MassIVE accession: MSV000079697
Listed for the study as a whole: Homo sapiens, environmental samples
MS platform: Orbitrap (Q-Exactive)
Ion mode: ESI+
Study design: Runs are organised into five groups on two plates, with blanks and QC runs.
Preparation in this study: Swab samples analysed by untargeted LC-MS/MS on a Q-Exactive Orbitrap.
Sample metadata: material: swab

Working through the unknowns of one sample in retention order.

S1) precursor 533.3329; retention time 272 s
83.0861 [25] = C6H11+, 97.1017 [23] = C7H13+, 107.0860 [12] = C8H11+, 111.0444 [12] = C6H7O2+, 111.0808 [16] = C7H11O+, 125.0962 [35] = C8H13O+, 129.0911 [12] = C7H13O2+, 155.0702 [34] = C8H11O3+, 173.0809 [100] = C8H13O4+, 175.0965 [16] = C8H15O4+,
189.1122 [24] = C9H17O4+, 217.1466 [11], 227.1275 [11] = C12H19O4+, 245.1421 [12], 355.2114 [11] = C19H31O6+, 373.2221 [18] = C19H33O7+, 387.2377 [14] = C20H35O7+, 517.2278 [33]
-> Tentative composition C27H49O10+.

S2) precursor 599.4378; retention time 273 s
81.0704 [12] = C6H9+, 89.0603 [12] = C4H9O2+, 93.0704 [11] = C7H9+, 95.0861 [11] = C7H11+, 97.1016 [10] = C7H13+, 98.9849 [11], 99.0810 [11] = C6H11O+, 107.0858 [14] = C8H11+, 115.0757 [22] = C6H11O2+, 117.0913 [100] = C6H13O2+,
125.0963 [21] = C8H13O+, 139.0751 [9] = C8H11O2+, 169.1586 [13] = C11H21O+, 175.1330 [36] = C9H19O3+, 189.1145 [14], 227.1272 [24] = C12H19O4+, 233.1781 [10], 447.3474 [12]
-> Likely PPG (10), CC(O)COC(C)COC(C)COC(C)COC(C)COC(C)COC(C)COC(C)COC(C)COC(C)CO or a close isomer (C30H62O11, [M+H]+). A better scan would help confirm this.
Ranked candidates for C30H62O11 [M+H]+: PPG (10), CC(O)COC(C)COC(C)COC(C)COC(C)COC(C)COC(C)COC(C)COC(C)COC(C)CO 0.41 | CC(O)COC(C)COC(C)COC(C)COC(C)COCC(C)OCC(C)OCC(C)OCC(C)OCC(C)O 0.07 | something else 0.52

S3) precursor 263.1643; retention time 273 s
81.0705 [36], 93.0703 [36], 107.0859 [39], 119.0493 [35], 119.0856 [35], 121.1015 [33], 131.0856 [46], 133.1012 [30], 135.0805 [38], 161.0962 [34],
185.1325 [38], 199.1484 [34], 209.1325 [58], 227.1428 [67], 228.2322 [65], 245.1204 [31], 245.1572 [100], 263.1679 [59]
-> Losses from the precursor: 2 H2O to 227.1428, 3 H2O to 209.1325, CH2O2 + H2O to 199.1484. Low-mass fragments fit 135.0805 C9H11O+, 131.0856 C10H11+, 121.1015 C9H13+, 119.0856 C9H11+, 107.0859 C8H11+, 93.0703 C7H9+, 81.0705 C6H9+.

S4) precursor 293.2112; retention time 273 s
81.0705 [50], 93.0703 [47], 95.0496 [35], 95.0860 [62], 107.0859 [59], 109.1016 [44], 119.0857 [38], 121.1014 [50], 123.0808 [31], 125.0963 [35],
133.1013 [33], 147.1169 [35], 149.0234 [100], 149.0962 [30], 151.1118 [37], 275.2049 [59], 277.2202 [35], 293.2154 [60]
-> Low-mass fragments fit 151.1118 C10H15O+, 149.0962 C10H13O+, 147.1169 C11H15+, 125.0963 C8H13O+, 123.0808 C8H11O+, 121.1014 C9H13+, 119.0857 C9H11+, 109.1016 C8H13+, 107.0859 C8H11+, 95.0860 C7H11+, 95.0496 C6H7O+, 93.0703 C7H9+, 81.0705 C6H9+.

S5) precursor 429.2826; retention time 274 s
89.0603 [1] = C4H9O2+, 125.0962 [1] = C8H13O+, 133.0648 [3] = C9H9O+, 387.2351 [9] = C18H36NaO7+ (C3H6 lost), 388.2380 [2], 429.2823 [100] = C21H42NaO7+ precursor
-> Tentative composition C21H42NaO7+. This ion alone may not settle the call.

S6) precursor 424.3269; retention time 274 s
81.0705 [10] = C6H9+, 89.0603 [4] = C4H9O2+, 97.0653 [5] = C6H9O+, 99.0809 [34] = C6H11O+, 101.0965 [8] = C6H13O+, 115.0757 [26] = C6H11O2+, 117.0913 [14] = C6H13O2+, 133.0860 [4], 157.1223 [87] = C9H17O2+, 158.1257 [10],
171.1379 [100] = C10H19O2+, 175.1330 [7] = C9H19O3+, 215.1639 [7] = C12H23O3+, 224.0222 [4], 226.2164 [97] = C14H28NO+, 227.2198 [18], 242.0328 [11], 407.3000 [8] = C21H43O7+ (NH3 lost)
-> Tentative composition C21H46NO7+.

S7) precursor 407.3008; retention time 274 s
79.0548 [5] = C6H7+, 81.0705 [21] = C6H9+, 89.0603 [8] = C4H9O2+, 93.0704 [6] = C7H9+, 95.0860 [6] = C7H11+, 97.0652 [11] = C6H9O+, 99.0445 [5] = C5H7O2+, 99.0809 [35] = C6H11O+, 101.0966 [8] = C6H13O+, 105.0704 [5] = C8H9+,
107.0858 [6] = C8H11+, 109.1014 [8] = C8H13+, 115.0757 [35] = C6H11O2+, 117.0913 [15] = C6H13O2+, 119.0858 [6] = C9H11+, 157.1223 [65] = C9H17O2+, 158.1257 [8], 171.1379 [100] = C10H19O2+
-> Tentative composition C21H43O7+. This ion alone may not settle the call.

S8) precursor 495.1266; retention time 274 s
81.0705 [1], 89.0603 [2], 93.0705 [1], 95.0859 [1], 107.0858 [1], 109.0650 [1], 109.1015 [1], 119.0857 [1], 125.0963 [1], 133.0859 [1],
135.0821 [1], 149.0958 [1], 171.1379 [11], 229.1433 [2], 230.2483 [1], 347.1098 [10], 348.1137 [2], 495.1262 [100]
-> Composition C24H24NaO10+; not identified further. This ion alone may not settle the call.
